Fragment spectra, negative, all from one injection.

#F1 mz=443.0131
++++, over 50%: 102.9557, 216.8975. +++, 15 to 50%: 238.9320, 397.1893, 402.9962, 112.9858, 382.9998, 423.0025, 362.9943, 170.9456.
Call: Likely inorganic or metal-containing ion. This scan alone may not settle the call. The spectrum may be mixed. tR 419 s. Collision energy 40.

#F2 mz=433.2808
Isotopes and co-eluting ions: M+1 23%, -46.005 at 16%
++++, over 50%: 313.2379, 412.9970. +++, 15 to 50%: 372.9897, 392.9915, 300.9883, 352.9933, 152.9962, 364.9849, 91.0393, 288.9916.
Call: Tentative composition C22H41O8-. Much of the strong signal is not assigned to this ion. tR 420 s. Collision energy 40.

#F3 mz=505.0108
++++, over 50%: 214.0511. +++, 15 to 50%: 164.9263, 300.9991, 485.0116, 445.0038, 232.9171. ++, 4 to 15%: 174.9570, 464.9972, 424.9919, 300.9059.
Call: Likely inorganic or metal-containing ion. This scan alone may not settle the call. The spectrum may be mixed. tR 420 s. Collision energy 40.

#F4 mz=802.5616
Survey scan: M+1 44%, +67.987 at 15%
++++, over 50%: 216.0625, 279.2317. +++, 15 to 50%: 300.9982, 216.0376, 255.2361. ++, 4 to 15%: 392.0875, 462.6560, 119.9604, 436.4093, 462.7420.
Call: Probably PC 34:2, C42H80NO8P, as [M+HCOO]-. tR 420 s. Collision energy 40.
Peak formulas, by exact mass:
  216.0625 = C5H15NO6P-
  279.2317 = C18H31O2-

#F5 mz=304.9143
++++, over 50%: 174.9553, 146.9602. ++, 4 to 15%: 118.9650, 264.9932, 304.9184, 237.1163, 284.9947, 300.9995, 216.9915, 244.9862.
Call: Likely inorganic or metal-containing ion. The spectrum may be mixed. tR 420 s. Collision energy 40.

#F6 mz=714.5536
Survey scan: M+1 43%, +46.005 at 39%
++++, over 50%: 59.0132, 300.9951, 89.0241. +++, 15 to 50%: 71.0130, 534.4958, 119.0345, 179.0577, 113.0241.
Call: Ion C40H76NO9-, likely [M-H]- of C40H77NO9; structure open. tR 420 s. Collision energy 40.
Peak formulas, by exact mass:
  59.0132 = C2H3O2-
  71.0130 = C3H3O2-
  89.0241 = C3H5O3-
  113.0241 = C5H5O3-
  119.0345 = C4H7O4-
  179.0577 = C9H9NO3-•

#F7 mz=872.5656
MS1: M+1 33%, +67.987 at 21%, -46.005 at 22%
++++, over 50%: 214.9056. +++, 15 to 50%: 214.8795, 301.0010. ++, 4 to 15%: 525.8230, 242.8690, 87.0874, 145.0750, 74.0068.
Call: Tentative composition C46H83NO12P-. This scan alone may not settle the call. Much of the strong signal is not assigned to this ion. tR 421 s. Collision energy 40.

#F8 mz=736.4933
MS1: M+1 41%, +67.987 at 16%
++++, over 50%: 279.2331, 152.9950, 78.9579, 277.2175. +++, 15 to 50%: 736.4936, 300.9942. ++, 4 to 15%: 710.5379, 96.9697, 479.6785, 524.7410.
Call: Tentative composition C41H71NO8P-. This scan alone may not settle the call. tR 421 s. Collision energy 40.

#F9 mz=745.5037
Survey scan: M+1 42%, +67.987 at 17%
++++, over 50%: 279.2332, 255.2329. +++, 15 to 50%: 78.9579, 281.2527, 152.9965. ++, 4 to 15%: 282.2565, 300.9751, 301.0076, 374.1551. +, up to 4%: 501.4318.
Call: The ion is C40H74O10P-. This scan alone may not settle the call. tR 421 s. Collision energy 40.

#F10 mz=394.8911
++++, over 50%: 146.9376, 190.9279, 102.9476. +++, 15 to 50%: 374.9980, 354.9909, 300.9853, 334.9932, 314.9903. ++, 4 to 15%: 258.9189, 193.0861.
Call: Likely inorganic or metal-containing ion. The spectrum may be mixed. tR 421 s. Collision energy 40.

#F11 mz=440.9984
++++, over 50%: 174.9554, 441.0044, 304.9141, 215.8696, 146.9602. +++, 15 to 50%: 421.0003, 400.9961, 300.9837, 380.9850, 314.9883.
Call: Likely inorganic or metal-containing ion. This scan alone may not settle the call. The spectrum may be mixed. tR 421 s. Collision energy 40.

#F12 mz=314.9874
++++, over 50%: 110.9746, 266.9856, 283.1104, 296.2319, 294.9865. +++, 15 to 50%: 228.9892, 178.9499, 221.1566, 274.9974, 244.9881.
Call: Tentative composition C9H3F7NaO3-. Another ion of the same compound would help confirm this. The spectrum may be mixed. tR 421 s. Collision energy 40.

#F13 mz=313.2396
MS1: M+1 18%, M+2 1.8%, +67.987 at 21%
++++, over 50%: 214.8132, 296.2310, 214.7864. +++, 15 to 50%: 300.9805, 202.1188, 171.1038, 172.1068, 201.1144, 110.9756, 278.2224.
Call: The ion is C18H33O4-. This scan alone may not settle the call. Much of the strong signal is not assigned to this ion. tR 422 s. Collision energy 40.

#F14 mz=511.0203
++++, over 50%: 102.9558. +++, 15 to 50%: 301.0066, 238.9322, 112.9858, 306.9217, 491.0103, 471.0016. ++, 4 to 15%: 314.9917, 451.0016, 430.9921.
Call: Likely inorganic or metal-containing ion. The spectrum may be mixed. tR 422 s. Collision energy 40.

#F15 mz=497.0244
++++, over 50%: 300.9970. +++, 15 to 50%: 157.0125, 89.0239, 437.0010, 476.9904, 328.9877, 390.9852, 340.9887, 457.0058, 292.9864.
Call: No formula scored well. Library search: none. The spectrum may be mixed. tR 422 s. Collision energy 40.

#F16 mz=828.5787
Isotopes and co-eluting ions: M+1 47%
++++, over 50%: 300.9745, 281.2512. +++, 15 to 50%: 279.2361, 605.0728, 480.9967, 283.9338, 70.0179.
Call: Tentative composition C45H83NO10P-. This scan alone may not settle the call. tR 423 s. Collision energy 40.

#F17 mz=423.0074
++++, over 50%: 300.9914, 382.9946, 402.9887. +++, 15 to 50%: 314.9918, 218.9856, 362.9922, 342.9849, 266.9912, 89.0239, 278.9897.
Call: Likely inorganic or metal-containing ion. This scan alone may not settle the call. The spectrum may be mixed. tR 423 s. Collision energy 40.

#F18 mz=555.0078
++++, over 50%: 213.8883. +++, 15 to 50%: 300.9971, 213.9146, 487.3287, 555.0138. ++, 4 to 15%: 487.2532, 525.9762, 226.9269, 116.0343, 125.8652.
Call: Likely inorganic or metal-containing ion. The spectrum may be mixed. tR 423 s. Collision energy 40.

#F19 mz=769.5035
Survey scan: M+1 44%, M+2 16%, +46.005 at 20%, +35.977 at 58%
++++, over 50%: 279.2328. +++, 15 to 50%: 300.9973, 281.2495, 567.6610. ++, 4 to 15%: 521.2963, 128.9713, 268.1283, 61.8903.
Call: The ion is C42H74O10P-. tR 424 s. Collision energy 40.

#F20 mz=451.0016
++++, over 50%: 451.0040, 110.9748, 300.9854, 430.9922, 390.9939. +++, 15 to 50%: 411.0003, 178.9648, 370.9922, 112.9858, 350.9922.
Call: Likely inorganic or metal-containing ion. This scan alone may not settle the call. The spectrum may be mixed. tR 425 s. Collision energy 40.

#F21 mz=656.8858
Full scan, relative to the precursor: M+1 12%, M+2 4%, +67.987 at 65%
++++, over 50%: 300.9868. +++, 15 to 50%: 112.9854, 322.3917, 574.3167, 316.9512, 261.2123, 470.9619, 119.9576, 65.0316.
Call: Likely inorganic or metal-containing ion. This scan alone may not settle the call. tR 425 s. Collision energy 40.

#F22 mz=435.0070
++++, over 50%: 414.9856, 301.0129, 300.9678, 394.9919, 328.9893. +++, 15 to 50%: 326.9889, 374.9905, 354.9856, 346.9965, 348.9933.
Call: Tentative composition C14H10F7N2O2S2-. This scan alone may not settle the call. The spectrum may be mixed. tR 425 s. Collision energy 40.

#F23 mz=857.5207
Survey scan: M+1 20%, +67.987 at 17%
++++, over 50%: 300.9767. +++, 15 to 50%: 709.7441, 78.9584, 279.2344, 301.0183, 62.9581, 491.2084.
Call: Tentative composition C45H78O13P-. This scan alone may not settle the call. tR 425 s. Collision energy 40.

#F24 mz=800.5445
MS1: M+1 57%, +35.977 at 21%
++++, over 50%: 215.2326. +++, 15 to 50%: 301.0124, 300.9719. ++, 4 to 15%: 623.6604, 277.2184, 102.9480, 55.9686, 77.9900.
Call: Tentative composition C43H79NO10P-. Much of the strong signal is not assigned to this ion. tR 425 s. Collision energy 40.

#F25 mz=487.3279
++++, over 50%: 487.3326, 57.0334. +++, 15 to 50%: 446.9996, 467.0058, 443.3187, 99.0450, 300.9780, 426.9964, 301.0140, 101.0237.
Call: No formula scored well. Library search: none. The spectrum may be mixed. tR 426 s. Collision energy 40.

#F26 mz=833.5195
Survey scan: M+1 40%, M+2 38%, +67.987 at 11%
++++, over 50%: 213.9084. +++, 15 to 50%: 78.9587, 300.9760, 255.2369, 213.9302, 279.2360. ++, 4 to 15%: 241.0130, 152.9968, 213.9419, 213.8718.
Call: Tentative composition C43H78O13P-. Much of the strong signal is not assigned to this ion. tR 426 s. Collision energy 40.

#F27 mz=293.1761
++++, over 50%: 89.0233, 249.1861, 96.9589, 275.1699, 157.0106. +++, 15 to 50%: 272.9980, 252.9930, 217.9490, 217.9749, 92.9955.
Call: No formula scored well. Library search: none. The spectrum may be mixed. tR 426 s. Collision energy 40.

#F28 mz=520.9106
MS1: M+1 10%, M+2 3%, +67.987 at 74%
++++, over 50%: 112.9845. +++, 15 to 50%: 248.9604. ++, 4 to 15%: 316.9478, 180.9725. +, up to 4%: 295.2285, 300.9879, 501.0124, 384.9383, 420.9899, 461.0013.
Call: Likely inorganic or metal-containing ion. tR 427 s. Collision energy 40.

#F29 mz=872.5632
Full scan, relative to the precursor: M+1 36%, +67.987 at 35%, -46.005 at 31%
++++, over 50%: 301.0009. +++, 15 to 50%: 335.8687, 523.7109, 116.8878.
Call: Tentative composition C44H84NNaO12P-. Another ion of the same compound would help confirm this. tR 427 s. Collision energy 40.

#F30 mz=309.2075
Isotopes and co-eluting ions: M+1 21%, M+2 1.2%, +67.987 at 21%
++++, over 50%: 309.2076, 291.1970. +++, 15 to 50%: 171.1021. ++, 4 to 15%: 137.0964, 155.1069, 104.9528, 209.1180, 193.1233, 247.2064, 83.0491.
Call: No formula scored well. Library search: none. tR 427 s. Collision energy 40.

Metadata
Organism: Triticum aestivum
Mass spectrometer: Thermo Q Exactive HF-X Orbitrap
Strain: Zhoumai 22
Method: negative polarity, C18
Material: grain
Extract: 80% methanol
Sample: sample source: wheat grains; cultivar: ZM22
Title: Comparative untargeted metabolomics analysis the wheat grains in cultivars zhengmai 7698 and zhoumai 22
